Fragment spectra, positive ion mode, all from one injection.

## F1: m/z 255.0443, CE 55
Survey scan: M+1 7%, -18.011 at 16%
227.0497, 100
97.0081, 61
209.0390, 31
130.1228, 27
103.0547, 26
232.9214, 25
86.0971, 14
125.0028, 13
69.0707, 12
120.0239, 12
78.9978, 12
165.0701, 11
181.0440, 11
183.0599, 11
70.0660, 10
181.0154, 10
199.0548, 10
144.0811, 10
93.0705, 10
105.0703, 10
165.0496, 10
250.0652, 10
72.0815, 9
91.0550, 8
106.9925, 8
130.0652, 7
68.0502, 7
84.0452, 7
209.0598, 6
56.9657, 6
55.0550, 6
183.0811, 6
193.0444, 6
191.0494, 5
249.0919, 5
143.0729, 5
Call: Mass differences fit CO to 227.0497, CH2O2 to 209.0390, C2H2O3 to 181.0440. By mass alone: 105.0703 C8H9+, 103.0547 C8H7+, 93.0705 C7H9+, 91.0550 C7H7+, 84.0452 C4H6NO+, 68.0502 C4H6N+. No formula scored well. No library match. tR 4.8 min.

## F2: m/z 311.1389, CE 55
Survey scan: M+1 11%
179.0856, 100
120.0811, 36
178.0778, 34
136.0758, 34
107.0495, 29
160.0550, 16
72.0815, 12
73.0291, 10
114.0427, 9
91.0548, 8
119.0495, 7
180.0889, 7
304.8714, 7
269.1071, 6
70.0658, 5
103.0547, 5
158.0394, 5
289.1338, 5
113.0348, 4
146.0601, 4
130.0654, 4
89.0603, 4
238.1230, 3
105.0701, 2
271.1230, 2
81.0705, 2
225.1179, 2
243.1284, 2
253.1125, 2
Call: Likely formula C18H18N2O3 ([M+H]+, ion C18H19N2O3+). Class: Fluorenes. A better scan would help confirm this. Confidence 0.84. tR 4.8 min.
Possible structures (probability): 9H-fluoren-9-ylmethyl N-(3-amino-3-oxopropyl)carbamate, NC(=O)CCNC(=O)OCC1c2ccccc2-c2ccccc21 as [M+H]+ (in silico): 0.11; 9H-fluoren-9-ylmethyl 3-oxoazetidine-1-carboxylate, O=C1CN(C(=O)OCC2c3ccccc3-c3ccccc32)C1 as [M+NH4]+: 0.04; none of these: 0.85
Annotated peaks: 179.0856 C14H11+ (C4H8N2O3 lost); 178.0778 C14H10+•; 146.0601 C9H8NO+ (C9H11NO2 lost); 136.0758 C8H10NO+ (C10H9NO2 lost); 120.0811 C8H10N+ (C10H9NO3 lost); 119.0495 C8H7O+ (C10H12N2O2 lost); 113.0348 C4H5N2O2+ (C14H14O lost); 107.0495 C7H7O+; 103.0547 C8H7+; 91.0548 C7H7+; 73.0291 C3H5O2+; 72.0815 C4H10N+; 70.0658 C4H8N+

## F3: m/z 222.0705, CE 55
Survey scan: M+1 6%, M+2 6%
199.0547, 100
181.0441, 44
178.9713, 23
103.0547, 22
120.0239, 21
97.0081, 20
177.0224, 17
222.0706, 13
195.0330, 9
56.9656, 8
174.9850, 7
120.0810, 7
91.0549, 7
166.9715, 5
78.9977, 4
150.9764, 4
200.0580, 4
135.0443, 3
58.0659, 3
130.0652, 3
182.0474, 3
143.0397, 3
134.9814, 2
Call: By mass alone: 120.0810 C8H10N+, 103.0547 C8H7+, 91.0549 C7H7+. No formula scored well. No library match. tR 4.9 min.

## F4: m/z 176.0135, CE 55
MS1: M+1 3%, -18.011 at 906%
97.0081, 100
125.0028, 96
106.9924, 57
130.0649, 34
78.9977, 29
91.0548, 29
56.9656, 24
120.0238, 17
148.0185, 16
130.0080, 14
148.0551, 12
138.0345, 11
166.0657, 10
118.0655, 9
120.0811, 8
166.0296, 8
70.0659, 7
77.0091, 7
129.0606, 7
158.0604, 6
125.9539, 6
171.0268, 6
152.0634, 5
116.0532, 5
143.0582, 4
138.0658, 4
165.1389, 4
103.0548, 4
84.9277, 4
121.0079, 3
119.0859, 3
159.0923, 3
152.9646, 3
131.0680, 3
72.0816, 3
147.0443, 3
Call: Mass differences fit CO to 148.0185, CH2O2 to 130.0080. No formula scored well. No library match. tR 4.8 min.

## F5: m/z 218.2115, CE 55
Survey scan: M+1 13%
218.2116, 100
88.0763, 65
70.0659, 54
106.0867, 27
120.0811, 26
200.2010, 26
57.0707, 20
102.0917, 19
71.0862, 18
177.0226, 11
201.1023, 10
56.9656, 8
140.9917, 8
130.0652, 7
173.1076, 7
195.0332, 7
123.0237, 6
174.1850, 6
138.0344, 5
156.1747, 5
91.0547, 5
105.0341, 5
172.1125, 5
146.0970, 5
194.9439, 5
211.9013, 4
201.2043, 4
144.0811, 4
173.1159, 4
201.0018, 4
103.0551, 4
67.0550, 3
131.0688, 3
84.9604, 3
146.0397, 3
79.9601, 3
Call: [M+H]+ of C12H27NO2; best candidate, uncertain: 2-[2-hydroxyethyl(octyl)amino]ethanol, CCCCCCCCN(CCO)CCO. Confidence 0.55. tR 4.8 min.
Possible structures (probability): 2-[2-hydroxyethyl(octyl)amino]ethanol, CCCCCCCCN(CCO)CCO as [M+H]+: 0.55; Dodecanoic acid, CCCCCCCCCCCC(=O)O as [M+NH4]+: 0.07; none of these: 0.38
Annotated peaks: 218.2116 C12H28NO2+ (precursor); 200.2010 C12H26NO+ (H2O lost); 156.1747 C10H22N+ (C2H6O2 lost); 106.0867 C4H12NO2+ (C8H16 lost); 102.0917 C5H12NO+ (C7H16O lost); 88.0763 C4H10NO+ (C8H18O lost); 71.0862 C5H11+ (C7H17NO2 lost); 70.0659 C4H8N+ (C8H20O2 lost); 67.0550 C5H7+ (C7H21NO2 lost); 57.0707 C4H9+ (C8H19NO2 lost)

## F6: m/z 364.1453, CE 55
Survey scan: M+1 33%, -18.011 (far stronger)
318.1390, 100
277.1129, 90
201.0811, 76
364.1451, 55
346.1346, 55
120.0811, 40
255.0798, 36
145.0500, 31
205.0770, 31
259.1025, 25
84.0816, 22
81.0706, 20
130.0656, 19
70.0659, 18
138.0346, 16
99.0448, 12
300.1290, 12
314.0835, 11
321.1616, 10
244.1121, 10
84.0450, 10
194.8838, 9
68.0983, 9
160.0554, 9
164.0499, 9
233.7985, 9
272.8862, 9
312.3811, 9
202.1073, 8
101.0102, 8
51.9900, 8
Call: By mass alone: 145.0500 C6H9O4+, 130.0656 C9H8N+, 120.0811 C8H10N+, 99.0448 C5H7O2+, 84.0816 C5H10N+, 84.0450 C4H6NO+, 81.0706 C6H9+, 70.0659 C4H8N+. Possible markers: 130.0656 (indole methylene), 120.0811 (phenylalanine immonium), 84.0816 (lysine or pipecolate immonium). No formula scored well. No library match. tR 4.9 min.

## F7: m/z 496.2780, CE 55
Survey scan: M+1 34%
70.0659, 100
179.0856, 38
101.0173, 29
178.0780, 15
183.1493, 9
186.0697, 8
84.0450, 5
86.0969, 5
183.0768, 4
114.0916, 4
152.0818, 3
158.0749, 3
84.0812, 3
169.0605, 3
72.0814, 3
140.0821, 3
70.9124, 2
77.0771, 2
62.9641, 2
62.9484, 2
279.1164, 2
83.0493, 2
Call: Tentative composition C23H38N5O7+. A better scan would help confirm this. Confidence 0.79. tR 4.8 min.
Annotated peaks: 183.1493 C10H19N2O+; 183.0768 C8H11N2O3+; 179.0856 C14H11+; 178.0780 C14H10+•; 86.0969 C5H12N+; 84.0450 C4H6NO+; 70.0659 C4H8N+

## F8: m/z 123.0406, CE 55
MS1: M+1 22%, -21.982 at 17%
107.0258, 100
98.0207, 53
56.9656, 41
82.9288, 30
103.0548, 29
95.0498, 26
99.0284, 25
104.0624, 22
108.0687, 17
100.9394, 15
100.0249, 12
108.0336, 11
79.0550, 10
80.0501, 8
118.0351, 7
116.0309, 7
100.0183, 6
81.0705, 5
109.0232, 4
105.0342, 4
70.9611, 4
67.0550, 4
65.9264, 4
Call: No formula scored well. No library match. tR 4.8 min.

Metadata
Species: Bacteroides fragilis
Instrument: Thermo Q-Exactive HF
Study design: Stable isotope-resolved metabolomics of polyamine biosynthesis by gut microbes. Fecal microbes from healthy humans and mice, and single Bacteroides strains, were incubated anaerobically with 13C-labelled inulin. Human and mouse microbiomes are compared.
Run details: time: 24 h; treatment: 13C-labelled inulin tracer; strain: ATCC 25285; material: microbial cells; method: Fmoc-derivatization-LC-HRMS
Title: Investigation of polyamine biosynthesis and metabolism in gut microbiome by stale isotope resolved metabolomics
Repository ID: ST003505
